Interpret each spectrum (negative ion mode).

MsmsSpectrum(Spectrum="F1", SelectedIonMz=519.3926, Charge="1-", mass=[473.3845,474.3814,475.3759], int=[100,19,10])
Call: Best ion formula, uncertain: C28H55O8-. Elutes at 589 s.

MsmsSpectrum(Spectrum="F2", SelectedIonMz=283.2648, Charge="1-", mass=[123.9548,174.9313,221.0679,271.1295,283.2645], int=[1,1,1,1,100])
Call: The ion is C18H35O2-. Elutes at 596 s.

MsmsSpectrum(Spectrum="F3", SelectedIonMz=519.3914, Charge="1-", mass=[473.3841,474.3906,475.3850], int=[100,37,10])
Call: Best ion formula, uncertain: C28H55O8-. Elutes at 600 s.

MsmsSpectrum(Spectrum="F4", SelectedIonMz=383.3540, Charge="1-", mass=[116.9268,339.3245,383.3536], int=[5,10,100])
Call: The ion is C24H47O3-. This scan alone may not settle the call. Elutes at 601 s.

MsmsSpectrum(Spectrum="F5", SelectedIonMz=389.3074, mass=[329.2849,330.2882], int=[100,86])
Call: The ion is C25H41O3-. This scan alone may not settle the call. Elutes at 609 s.
Candidates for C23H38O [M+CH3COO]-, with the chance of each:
3-heptadec-7-enylphenol, CCCCCCCCCC=CCCCCCCc1cccc(O)c1 0.16
none of these 0.84

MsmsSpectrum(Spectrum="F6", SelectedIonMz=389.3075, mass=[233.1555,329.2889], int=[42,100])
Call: The ion is C25H41O3-. This scan alone may not settle the call. Some main peaks are unassigned, so the spectrum may be mixed. Elutes at 612 s.

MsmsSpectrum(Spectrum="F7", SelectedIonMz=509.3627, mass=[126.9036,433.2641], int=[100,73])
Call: Best ion formula, uncertain: C27H54ClO6-. Another ion of the same compound would help confirm this. Some main peaks are unassigned, so the spectrum may be mixed. Elutes at 616 s.

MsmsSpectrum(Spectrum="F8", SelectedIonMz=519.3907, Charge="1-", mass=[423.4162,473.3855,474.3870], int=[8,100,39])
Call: Neutral losses: CH2O2 to 473.3855. Best ion formula, uncertain: C28H55O8-. Elutes at 616 s.

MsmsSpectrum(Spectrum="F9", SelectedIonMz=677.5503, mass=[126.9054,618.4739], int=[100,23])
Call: Likely inorganic or metal-containing ion. This scan alone may not settle the call. Elutes at 623 s.

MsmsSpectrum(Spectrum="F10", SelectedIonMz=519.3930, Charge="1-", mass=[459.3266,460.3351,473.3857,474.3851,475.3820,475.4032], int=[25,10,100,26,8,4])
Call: Best ion formula, uncertain: C28H55O8-. This scan alone may not settle the call. Elutes at 624 s.

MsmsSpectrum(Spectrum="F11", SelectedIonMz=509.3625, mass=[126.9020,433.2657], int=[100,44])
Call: Best ion formula, uncertain: C27H54ClO6-. Another ion of the same compound would help confirm this. Some main peaks are unassigned, so the spectrum may be mixed. Elutes at 624 s.

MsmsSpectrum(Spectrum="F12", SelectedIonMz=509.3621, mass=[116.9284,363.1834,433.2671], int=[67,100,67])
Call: Best ion formula, uncertain: C27H54ClO6-. Another ion of the same compound would help confirm this. Some main peaks are unassigned, so the spectrum may be mixed. Elutes at 626 s.

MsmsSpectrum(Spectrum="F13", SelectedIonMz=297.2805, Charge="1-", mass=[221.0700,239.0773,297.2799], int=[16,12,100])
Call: Ion C19H37O2-, likely [M-H]- of C19H38O2; structure open. Elutes at 629 s.

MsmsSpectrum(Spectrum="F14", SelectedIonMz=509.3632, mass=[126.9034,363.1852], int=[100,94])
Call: Best ion formula, uncertain: C33H49O4-. This scan alone may not settle the call. Some main peaks are unassigned, so the spectrum may be mixed. Elutes at 629 s.

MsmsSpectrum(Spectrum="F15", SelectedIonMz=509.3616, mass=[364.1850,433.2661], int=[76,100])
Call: Best ion formula, uncertain: C33H49O4-. This scan alone may not settle the call. Some main peaks are unassigned, so the spectrum may be mixed. Elutes at 633 s.

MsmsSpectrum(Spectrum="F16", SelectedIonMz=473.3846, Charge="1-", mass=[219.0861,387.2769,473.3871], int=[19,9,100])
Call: The ion is C27H53O6-. This scan alone may not settle the call. Elutes at 633 s.

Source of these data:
Sample origin: Asparagopsis taxiformis
Mass spectrometer: Bruker timsTOF
Sampling year: 2022
Time: Summer
Material: gametophyte thalli
Sample metadata: temp: 30; sample source: sample
Study: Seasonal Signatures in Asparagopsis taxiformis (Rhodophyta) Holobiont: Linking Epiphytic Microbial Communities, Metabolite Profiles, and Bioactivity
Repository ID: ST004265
